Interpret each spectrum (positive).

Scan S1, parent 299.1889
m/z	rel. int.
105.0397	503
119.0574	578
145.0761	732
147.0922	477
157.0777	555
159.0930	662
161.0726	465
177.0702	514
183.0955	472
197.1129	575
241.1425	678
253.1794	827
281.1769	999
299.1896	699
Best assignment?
Neutral losses: H2O to 281.1769. Fragments with one fitting formula: 147.0922 C9H11N2+. Elutes at 272 s.

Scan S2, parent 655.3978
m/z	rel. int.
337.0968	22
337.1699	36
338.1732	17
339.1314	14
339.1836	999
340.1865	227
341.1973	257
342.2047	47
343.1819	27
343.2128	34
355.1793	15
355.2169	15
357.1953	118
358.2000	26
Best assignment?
Tentative composition C40H56NaO6+. Some main peaks are unassigned, so the spectrum may be mixed. Elutes at 275 s.

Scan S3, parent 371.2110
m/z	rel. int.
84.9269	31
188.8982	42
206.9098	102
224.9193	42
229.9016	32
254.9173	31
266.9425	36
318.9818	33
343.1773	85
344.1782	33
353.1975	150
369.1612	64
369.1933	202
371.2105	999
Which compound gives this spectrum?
Tentative composition C23H28N2NaO+. A better scan would help confirm this. Elutes at 277 s.

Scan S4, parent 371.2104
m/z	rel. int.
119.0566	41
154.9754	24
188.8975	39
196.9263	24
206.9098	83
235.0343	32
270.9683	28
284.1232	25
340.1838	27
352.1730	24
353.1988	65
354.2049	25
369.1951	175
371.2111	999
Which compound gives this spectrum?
Tentative composition C23H28N2NaO+. A better scan would help confirm this. Elutes at 279 s.

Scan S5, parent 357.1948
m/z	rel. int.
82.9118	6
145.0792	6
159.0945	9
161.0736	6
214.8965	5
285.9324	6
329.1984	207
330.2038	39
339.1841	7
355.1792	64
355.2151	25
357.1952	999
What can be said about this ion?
Neutral losses: CO to 329.1984. Candidate ion formulas, none certain: C17H30N2O4P+, score 0.27. Elutes at 279 s.

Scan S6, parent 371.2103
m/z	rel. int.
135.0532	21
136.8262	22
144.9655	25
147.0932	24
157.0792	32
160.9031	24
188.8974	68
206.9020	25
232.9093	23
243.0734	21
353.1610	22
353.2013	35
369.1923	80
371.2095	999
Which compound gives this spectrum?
Tentative composition C23H28N2NaO+. A better scan would help confirm this. Elutes at 280 s.

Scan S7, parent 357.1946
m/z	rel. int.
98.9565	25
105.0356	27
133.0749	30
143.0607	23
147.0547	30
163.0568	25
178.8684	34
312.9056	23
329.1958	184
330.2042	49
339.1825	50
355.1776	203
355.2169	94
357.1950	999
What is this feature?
Neutral losses: H2O to 339.1825. Fragments with one fitting formula: 143.0607 C9H7N2+. Elutes at 281 s.

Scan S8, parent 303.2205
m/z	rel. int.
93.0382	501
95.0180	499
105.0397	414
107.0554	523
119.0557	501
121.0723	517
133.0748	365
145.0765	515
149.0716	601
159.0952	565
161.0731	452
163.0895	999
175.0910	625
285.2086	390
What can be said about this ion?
Neutral losses: H2O to 285.2086. Elutes at 281 s.

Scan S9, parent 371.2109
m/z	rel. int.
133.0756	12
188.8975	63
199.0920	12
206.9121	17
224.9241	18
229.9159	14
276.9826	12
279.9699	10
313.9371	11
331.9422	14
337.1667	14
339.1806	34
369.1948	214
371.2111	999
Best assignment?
Tentative composition C23H28N2NaO+. A better scan would help confirm this. Elutes at 283 s.

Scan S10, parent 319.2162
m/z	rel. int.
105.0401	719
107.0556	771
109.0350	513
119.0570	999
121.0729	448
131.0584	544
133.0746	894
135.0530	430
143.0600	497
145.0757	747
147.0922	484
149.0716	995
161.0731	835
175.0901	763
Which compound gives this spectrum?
Fragments with one fitting formula: 147.0922 C9H11N2+, 145.0757 C9H9N2+, 143.0600 C9H7N2+. Elutes at 298 s.

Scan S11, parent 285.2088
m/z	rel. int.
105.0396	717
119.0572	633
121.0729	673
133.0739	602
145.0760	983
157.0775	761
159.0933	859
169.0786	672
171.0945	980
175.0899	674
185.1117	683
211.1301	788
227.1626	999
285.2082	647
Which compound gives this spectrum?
Fragments with one fitting formula: 145.0760 C9H9N2+. Elutes at 333 s.

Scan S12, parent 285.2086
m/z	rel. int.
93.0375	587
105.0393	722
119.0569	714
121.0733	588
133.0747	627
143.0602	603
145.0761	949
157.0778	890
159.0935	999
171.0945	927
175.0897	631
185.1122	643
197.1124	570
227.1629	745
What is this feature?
Fragments with one fitting formula: 145.0761 C9H9N2+, 143.0602 C9H7N2+. Elutes at 336 s.

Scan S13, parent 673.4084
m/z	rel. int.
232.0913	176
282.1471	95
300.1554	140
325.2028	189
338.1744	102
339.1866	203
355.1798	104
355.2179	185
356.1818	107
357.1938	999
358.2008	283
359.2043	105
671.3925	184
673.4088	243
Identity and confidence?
Tentative composition C40H58NaO7+. Another ion of the same compound would help confirm this. Elutes at 350 s.

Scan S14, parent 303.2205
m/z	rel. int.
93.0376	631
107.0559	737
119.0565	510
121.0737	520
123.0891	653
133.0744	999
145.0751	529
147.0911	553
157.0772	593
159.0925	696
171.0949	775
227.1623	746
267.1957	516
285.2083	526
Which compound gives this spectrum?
Neutral losses: H2O to 285.2083. Elutes at 351 s.

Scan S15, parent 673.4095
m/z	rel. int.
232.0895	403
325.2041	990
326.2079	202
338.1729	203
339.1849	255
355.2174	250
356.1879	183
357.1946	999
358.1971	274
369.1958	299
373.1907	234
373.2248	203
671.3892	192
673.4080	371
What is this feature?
Tentative composition C40H58NaO7+. Another ion of the same compound would help confirm this. Elutes at 352 s.

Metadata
MS platform: maXis
Preparation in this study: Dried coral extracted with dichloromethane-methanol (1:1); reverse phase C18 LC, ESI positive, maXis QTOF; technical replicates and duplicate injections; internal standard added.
Sample: run type: standard; material: cembrane diterpene reference compounds; method: C18 reverse phase, ESI positive, maXis; extract: dichloromethane-methanol (1:1)
Dataset: Sarcophyton coral samples from Palau
Keywords: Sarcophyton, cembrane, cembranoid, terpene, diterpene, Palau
